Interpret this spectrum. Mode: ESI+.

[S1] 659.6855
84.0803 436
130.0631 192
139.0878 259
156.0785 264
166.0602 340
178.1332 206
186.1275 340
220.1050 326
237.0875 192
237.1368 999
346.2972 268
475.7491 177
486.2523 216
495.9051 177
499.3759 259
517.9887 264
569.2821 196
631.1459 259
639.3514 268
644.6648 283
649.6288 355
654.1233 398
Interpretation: No confident formula. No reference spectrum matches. The spectrum may be mixed. Retention 4.4 min. CE 15.

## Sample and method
Instrument: Waters SYNAPT G2-S
